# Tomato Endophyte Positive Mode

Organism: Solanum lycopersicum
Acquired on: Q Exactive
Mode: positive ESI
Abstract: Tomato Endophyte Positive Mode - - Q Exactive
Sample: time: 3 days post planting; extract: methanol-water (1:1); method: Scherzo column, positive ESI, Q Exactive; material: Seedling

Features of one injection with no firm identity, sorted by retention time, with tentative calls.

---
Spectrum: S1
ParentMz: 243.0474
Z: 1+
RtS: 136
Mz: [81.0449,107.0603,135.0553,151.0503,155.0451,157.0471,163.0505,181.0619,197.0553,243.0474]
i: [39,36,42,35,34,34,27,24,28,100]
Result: Neutral losses: C3H2O3 to 157.0471. By mass alone: 107.0603 C6H7N2+, 81.0449 C4H5N2+. Formula: undetermined. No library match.

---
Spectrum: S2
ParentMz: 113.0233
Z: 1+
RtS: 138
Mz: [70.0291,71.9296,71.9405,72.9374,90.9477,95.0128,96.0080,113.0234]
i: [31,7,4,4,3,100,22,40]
label: [null,null,null,null,null,"C5H3O2+ loss of H2O",null,"C5H5O3+ precursor"]
Result: [M+H]+ of C5H4O3; a weak lead is 2-Furoic acid, O=C(O)c1ccco1 or something close to it. (p = 0.52).
Ranked candidates for C5H4O3 [M+H]+: 2-Furoic acid, O=C(O)c1ccco1, p=0.42 | 3-Furoic acid, O=C(O)c1ccoc1, p=0.03 | other, p=0.55

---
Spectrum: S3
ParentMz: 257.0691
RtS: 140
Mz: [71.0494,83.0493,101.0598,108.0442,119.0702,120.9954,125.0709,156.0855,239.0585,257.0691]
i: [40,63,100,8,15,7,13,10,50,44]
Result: Neutral losses: H2O to 239.0585. By mass alone: 125.0709 C6H9N2O+, 119.0702 C5H11O3+, 108.0442 C6H6NO+, 101.0598 C5H9O2+, 83.0493 C5H7O+, 71.0494 C4H7O+. Candidate ion formulas, none certain: C10H14N2O4P+ 0.09. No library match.

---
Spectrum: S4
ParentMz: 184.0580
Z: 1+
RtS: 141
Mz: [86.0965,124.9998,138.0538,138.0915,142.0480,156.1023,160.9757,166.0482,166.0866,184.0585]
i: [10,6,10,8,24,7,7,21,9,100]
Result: C6H11NNaO4+; most likely C6H11NO4 as [M+Na]+. No structure assigned.

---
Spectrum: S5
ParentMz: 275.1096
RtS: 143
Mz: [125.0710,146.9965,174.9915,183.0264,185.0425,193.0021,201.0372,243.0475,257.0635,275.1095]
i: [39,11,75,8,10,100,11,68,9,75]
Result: Tentative composition C10H20NaO7+. A better scan would help confirm this.

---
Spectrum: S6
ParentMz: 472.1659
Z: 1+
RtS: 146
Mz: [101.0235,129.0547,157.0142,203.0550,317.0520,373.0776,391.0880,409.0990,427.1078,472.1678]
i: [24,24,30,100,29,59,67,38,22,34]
label: ["C4H5O3+","C6H9O3+",null,"C8H11O6+",null,"C15H17O11+ loss of C2H13NO3","C15H19O12+ loss of C2H11NO2","C15H21O13+ loss of C2H9NO","C15H23O14+ loss of C2H7N","C17H30NO14+ precursor"]
Result: C17H30NO14+; most likely C17H26O14 as [M+NH4]+. No structure assigned. (p = 0.85)

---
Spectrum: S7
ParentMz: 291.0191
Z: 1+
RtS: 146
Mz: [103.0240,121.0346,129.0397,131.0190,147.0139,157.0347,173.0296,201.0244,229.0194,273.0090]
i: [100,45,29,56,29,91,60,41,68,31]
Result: Neutral losses: H2O to 273.0090. Formula: undetermined. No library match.

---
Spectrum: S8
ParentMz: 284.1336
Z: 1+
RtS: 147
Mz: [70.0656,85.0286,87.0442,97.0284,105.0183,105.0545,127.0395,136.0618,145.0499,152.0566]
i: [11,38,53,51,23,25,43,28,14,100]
label: [null,"C4H5O2+","C4H7O2+","C5H5O2+","C3H5O4+","C4H9O3+","C6H7O3+",null,"C6H9O4+",null]
Result: Tentative composition C10H22NO8+. This ion alone may not settle the call. (p = 0.66)
